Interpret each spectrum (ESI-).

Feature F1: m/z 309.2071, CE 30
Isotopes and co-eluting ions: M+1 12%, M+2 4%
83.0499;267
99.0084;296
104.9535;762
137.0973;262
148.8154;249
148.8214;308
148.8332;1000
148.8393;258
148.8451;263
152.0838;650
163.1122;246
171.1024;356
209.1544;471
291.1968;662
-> Composition C18H29O4-; not identified further. It comes off at 10.3 min.
Peak formulas, by exact mass: 83.0499 = C5H7O-; 99.0084 = C4H3O3-; 137.0973 = C9H13O-; 152.0838 = C9H12O2-•; 163.1122 = C11H15O-; 171.1024 = C9H15O3-; 209.1544 = C13H21O2-; 291.1968 = C18H27O3-

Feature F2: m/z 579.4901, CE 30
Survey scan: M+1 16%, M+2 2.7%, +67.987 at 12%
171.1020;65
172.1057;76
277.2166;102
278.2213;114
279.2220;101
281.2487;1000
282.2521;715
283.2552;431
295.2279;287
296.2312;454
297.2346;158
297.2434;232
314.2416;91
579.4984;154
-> Tentative composition C36H65O5-. The selected precursor is its M+2 isotope peak. It comes off at 10.3 min.

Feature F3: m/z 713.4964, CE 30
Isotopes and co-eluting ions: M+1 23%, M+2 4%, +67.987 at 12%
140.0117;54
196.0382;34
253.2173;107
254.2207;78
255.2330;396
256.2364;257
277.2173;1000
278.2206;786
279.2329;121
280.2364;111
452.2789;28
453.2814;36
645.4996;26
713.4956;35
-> Lipid PE 34:3 (C39H72NO8P, [M-H]-); chains and positions are not fixed. The selected precursor is its M+1 isotope peak. It comes off at 10.3 min.

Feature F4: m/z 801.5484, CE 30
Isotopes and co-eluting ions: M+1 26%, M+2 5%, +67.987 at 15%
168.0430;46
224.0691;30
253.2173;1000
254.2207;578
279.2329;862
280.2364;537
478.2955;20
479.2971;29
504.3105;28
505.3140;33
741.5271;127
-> Lipid PC 34:3 (C42H78NO8P, [M+HCOO]-); chains and positions are not fixed. The selected precursor is its M+1 isotope peak. It comes off at 10.3 min.

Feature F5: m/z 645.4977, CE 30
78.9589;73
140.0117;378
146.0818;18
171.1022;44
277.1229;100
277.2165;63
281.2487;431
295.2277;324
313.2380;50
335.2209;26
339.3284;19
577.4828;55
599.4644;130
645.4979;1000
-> Likely formula C35H71N2O6P ([M-H]-, ion C35H70N2O6P-). Likely class: Organic phosphoric acids and derivatives. The spectrum may be mixed. It comes off at 10.4 min.
Peak formulas, by exact mass: 78.9589 = O3P-; 140.0117 = C2H7NO4P-; 146.0818 = C6H12NO3-; 171.1022 = C9H15O3-; 277.2165 = C18H29O2-; 281.2487 = C18H33O2-; 295.2277 = C18H31O3-; 339.3284 = C22H43O2-; 645.4979 = precursor

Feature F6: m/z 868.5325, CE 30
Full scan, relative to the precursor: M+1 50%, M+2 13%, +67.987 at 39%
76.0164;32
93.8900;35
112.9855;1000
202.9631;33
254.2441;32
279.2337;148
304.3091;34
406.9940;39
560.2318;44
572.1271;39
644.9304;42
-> Tentative composition C46H79NO12P-. This scan alone may not settle the call. Some main peaks are unassigned, so the spectrum may be mixed. It comes off at 10.4 min.

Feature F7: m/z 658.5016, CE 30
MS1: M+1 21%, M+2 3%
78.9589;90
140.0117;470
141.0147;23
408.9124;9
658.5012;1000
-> Probably PE-Cer 34:2;O2, C36H71N2O6P, as [M-H]-. The selected precursor is its M+1 isotope peak. It comes off at 10.4 min.

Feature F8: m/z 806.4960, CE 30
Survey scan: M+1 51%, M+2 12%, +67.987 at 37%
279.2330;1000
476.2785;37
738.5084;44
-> Probably PE 36:4, C41H74NO8P, as [M-H+HCOONa]-. This ion alone may not settle the call. It comes off at 10.4 min.
Peak formulas, by exact mass: 279.2330 = C18H31O2-

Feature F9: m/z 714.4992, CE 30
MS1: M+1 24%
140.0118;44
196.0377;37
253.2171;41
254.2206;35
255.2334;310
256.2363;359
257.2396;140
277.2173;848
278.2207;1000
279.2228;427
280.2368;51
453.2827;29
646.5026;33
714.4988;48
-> Tentative composition C39H71NO8P-. The selected precursor is its M+2 isotope peak. It comes off at 10.4 min.

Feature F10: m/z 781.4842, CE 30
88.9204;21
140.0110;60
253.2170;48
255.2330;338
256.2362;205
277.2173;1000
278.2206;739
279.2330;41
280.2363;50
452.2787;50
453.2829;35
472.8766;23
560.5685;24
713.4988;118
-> Tentative composition C40H75ClO10P-. It comes off at 10.4 min.
Peak formulas, by exact mass: 253.2170 = C16H29O2-; 255.2330 = C16H31O2-; 277.2173 = C18H29O2-; 279.2330 = C18H31O2-

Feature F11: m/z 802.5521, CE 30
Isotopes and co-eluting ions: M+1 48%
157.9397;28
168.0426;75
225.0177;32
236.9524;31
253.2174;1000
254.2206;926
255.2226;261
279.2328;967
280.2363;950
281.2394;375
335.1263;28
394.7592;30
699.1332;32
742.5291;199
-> Probably PC 34:3, C42H78NO8P, as [M+HCOO]-. The selected precursor is its M+2 isotope peak. It comes off at 10.4 min.

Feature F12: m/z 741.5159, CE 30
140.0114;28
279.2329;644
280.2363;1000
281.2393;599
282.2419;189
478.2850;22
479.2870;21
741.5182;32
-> Composition C38H75N2NaO8P-; not identified further. This ion alone may not settle the call. It comes off at 10.4 min.
Peak formulas, by exact mass: 279.2329 = C18H31O2-; 741.5182 = precursor

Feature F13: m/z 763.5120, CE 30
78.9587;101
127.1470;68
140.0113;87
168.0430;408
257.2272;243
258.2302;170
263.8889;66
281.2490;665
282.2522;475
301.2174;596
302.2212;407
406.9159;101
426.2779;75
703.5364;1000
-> Composition C43H73NO8P-; not identified further. The selected precursor is its M+1 isotope peak. It comes off at 10.4 min.

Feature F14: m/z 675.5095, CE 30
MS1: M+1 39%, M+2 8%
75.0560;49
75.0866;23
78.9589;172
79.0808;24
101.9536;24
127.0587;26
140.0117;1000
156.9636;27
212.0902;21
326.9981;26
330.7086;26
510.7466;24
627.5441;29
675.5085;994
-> Likely formula C36H73N2O7P ([M-H]-, ion C36H72N2O7P-). It comes off at 10.4 min.
Peak formulas, by exact mass: 75.0560 = C2H7N2O-; 78.9589 = O3P-; 140.0117 = C2H7NO4P-; 675.5085 = precursor

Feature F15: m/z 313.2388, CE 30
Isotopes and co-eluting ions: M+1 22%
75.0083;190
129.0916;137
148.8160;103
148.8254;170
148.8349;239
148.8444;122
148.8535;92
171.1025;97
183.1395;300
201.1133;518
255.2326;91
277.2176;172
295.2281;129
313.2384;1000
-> Likely formula C18H34O4 ([M-H]-, ion C18H33O4-). Likely class: Fatty Acyls. It comes off at 10.4 min.
Peak formulas, by exact mass: 75.0083 = C2H3O3-; 129.0916 = C7H13O2-; 171.1025 = C9H15O3-; 183.1395 = C11H19O2-; 201.1133 = C10H17O4-; 255.2326 = C16H31O2-; 277.2176 = C18H29O2-; 295.2281 = C18H31O3-; 313.2384 = precursor

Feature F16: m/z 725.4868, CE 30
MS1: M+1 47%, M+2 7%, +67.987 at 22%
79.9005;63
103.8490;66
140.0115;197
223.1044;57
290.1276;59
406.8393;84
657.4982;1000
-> Tentative composition C37H71N2NaO8P-. This ion alone may not settle the call. It comes off at 10.5 min.

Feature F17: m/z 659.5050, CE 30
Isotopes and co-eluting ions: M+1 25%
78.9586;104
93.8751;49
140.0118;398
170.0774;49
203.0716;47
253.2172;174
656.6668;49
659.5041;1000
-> Tentatively the lipid PA O-34:1 (C37H73O7P, [M-H]-). It comes off at 10.5 min.
Peak formulas, by exact mass: 78.9586 = O3P-; 140.0118 = C6H4O4-•; 203.0716 = C12H11O3-; 253.2172 = C16H29O2-; 659.5041 = precursor

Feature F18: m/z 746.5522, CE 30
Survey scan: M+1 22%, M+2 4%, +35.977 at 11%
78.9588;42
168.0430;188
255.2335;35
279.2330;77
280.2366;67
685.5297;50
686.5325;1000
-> Probably SM 34:2;O2, C39H77N2O6P, as [M+HCOO]-. The selected precursor is its M+1 isotope peak. It comes off at 10.5 min.

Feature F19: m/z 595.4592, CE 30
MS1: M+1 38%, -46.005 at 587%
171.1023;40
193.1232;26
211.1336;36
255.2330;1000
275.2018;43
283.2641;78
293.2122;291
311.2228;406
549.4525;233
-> Tentative composition C35H63O7-. It comes off at 10.5 min.
Peak formulas, by exact mass: 255.2330 = C16H31O2-; 275.2018 = C18H27O2-; 283.2641 = C18H35O2-; 293.2122 = C18H29O3-; 311.2228 = C18H31O4-; 549.4525 = C34H61O5-

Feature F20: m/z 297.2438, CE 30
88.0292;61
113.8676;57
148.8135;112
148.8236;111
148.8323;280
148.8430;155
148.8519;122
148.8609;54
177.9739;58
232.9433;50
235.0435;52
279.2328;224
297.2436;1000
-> Composition C18H33O3-; not identified further. It comes off at 10.5 min.

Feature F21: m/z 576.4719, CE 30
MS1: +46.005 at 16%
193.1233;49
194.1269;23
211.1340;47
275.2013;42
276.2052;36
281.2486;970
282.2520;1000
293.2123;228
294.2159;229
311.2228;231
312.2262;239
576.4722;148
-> Tentative composition C36H63O5-. The selected precursor is its M+1 isotope peak. It comes off at 10.5 min.

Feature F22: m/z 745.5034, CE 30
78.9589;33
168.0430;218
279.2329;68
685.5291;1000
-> Ranked ion formulas (unconfirmed): C40H74O10P- 0.63. If right, neutral C40H75O10P, [M-H]-. The spectrum may be mixed. It comes off at 10.5 min.

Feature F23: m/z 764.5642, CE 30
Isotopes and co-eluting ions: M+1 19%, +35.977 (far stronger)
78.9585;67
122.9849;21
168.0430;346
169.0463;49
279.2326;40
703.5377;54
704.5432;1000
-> Probably SM 34:1;O3, C39H79N2O7P, as [M+HCOO]-. The selected precursor is its M+1 isotope peak. It comes off at 10.5 min.

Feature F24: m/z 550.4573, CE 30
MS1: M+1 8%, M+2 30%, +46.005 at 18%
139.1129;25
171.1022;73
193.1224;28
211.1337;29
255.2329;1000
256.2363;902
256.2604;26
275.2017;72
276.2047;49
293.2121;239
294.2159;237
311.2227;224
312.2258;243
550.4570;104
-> Likely formula C34H62O5 ([M-H]-, ion C34H61O5-). The selected precursor is its M+1 isotope peak. It comes off at 10.5 min.

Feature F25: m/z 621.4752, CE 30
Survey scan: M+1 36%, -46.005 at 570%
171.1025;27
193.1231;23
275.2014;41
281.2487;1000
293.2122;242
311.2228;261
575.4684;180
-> Tentative composition C37H65O7-. It comes off at 10.5 min.
Peak formulas, by exact mass: 275.2014 = C18H27O2-; 281.2487 = C18H33O2-; 293.2122 = C18H29O3-; 311.2228 = C18H31O4-; 575.4684 = C36H63O5-

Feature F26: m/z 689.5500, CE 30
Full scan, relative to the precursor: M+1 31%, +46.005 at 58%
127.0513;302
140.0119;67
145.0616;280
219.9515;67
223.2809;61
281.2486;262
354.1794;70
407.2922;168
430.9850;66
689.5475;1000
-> Tentative composition C41H73N2O6-. Likely class: Carboxylic acids and derivatives. This scan alone may not settle the call. It comes off at 10.5 min.
Peak formulas, by exact mass: 127.0513 = C5H7N2O2-; 140.0119 = C6H4O4-•; 145.0616 = C5H9N2O3-; 281.2486 = C18H33O2-; 354.1794 = C17H26N2O6-•; 407.2922 = C23H39N2O4-; 689.5475 = precursor

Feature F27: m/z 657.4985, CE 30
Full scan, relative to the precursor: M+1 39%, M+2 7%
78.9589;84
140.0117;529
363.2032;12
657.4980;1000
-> Tentatively the lipid PE-Cer 34:2;O2 (C36H71N2O6P, [M-H]-). It comes off at 10.6 min.
Peak formulas, by exact mass: 78.9589 = O3P-; 140.0117 = C2H7NO4P-; 657.4980 = precursor

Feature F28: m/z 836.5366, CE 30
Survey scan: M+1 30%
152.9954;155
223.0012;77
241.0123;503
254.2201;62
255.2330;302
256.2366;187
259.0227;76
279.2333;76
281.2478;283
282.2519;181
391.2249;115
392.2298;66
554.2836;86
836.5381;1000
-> Probably PI 34:1, C43H81O13P, as [M-H]-. The selected precursor is its M+1 isotope peak. It comes off at 10.6 min.

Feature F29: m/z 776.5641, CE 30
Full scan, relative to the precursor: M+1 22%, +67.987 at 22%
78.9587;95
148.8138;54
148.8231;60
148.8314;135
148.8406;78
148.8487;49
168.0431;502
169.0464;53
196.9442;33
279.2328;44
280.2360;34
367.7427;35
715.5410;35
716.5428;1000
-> Probably SM 35:2;O3, C40H79N2O7P, as [M+HCOO]-. The selected precursor is its M+1 isotope peak. It comes off at 10.6 min.

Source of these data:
Organism: Helicoverpa armigera
Instrument: Thermo Fusion Tribrid Orbitrap
Medium: artificial diet
Method: negative mode
Time: late response (48 h)
Material: whole larvae
Treatment: artificial diet (control)
This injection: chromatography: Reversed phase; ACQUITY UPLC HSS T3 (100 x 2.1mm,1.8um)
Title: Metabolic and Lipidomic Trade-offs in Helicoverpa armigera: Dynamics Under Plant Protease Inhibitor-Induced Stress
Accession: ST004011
